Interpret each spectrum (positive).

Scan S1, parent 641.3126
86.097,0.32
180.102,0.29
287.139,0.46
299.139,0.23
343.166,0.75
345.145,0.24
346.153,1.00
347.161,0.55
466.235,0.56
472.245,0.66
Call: Small ions: 86.097 C5H12N+. Eluted at 227 s.

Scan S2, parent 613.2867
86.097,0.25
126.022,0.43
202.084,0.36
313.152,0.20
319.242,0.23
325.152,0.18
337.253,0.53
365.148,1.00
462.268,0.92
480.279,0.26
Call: Small ions: 86.097 C5H12N+. Eluted at 226 s.

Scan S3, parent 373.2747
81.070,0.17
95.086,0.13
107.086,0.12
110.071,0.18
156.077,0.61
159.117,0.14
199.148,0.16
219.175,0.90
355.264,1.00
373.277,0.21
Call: Tentative composition C24H37O3+. Confidence 0.79. Eluted at 226 s.
Peak assignments: m/z 81.070 C6H9+ | m/z 95.086 C7H11+ | m/z 107.086 C8H11+ | m/z 159.117 C12H15+ | m/z 199.148 C15H19+ | m/z 219.175 C15H23O+ | m/z 355.264 C24H35O2+ | m/z 373.277 C24H37O3+ precursor

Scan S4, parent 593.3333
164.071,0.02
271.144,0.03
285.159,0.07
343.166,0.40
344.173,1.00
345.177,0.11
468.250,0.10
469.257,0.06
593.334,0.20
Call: C33H45N4O6+; most likely C33H44N4O6 as [M+H]+. No structure assigned. Confidence 0.74. Eluted at 228 s.
Candidates for C33H44N4O6 [M+H]+, with the chance of each: CCC1=C(C)C(Cc2[nH]c(C=C3N=C(CC4NC(=O)C(C)C4CC)C(C)=C3CCC(=O)O)c(CCC(=O)O)c2C)NC1=O (in silico), p=16% | something else, p=84%
Peak assignments: m/z 285.159 C17H21N2O2+ | m/z 343.166 C19H23N2O4+ | m/z 344.173 C19H24N2O4+• | m/z 468.250 C26H34N3O5+ | m/z 469.257 C28H37O6+ | m/z 593.334 C33H45N4O6+ precursor

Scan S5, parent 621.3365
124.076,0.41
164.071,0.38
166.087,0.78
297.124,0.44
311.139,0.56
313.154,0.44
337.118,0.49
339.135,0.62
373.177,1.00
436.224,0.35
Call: No annotation. Eluted at 227 s.

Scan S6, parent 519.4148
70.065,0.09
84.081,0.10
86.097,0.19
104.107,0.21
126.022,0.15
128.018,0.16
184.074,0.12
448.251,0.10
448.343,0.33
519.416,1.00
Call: Small ions: 104.107 C5H14NO+, 86.097 C5H12N+, 84.081 C5H10N+, 70.065 C4H8N+. Eluted at 224 s.

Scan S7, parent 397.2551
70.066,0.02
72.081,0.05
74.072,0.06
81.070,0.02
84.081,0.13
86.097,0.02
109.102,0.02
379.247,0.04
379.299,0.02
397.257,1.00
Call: Candidate ion formulas, none certain: C18H33N6O4+ 0.55. Top candidate: [M+H]+ of C18H32N6O4. Assuming C18H33N6O4+: fragments: 379.247 C18H31N6O3+, 109.102 C8H13+, 86.097 C5H12N+, 84.081 C5H10N+, 81.070 C6H9+, 72.081 C4H10N+, 70.066 C4H8N+. Eluted at 228 s.

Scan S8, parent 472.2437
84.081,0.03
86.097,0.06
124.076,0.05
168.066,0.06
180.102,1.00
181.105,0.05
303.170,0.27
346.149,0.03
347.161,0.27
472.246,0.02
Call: Tentative composition C25H34N3O6+. This spectrum alone may not be enough to confirm it. Confidence 0.71. Eluted at 225 s.
Candidates for C25H33N3O6 [M+H]+, with the chance of each: O=C(C=Cc1ccc(O)c(O)c1)NCCCCNCCCNC(=O)CCc1ccc(O)c(O)c1, p=12% | NCCCCN(CCCNC(=O)CCc1ccc(O)c(O)c1)C(=O)C=Cc1ccc(O)c(O)c1 (in silico), p=3% | something else, p=85%
Peak assignments: m/z 86.097 C5H12N+ | m/z 124.076 C7H10NO+ | m/z 168.066 C8H10NO3+ | m/z 180.102 C10H14NO2+ | m/z 303.170 C17H23N2O3+ | m/z 347.161 C18H23N2O5+ | m/z 472.246 C25H34N3O6+ precursor
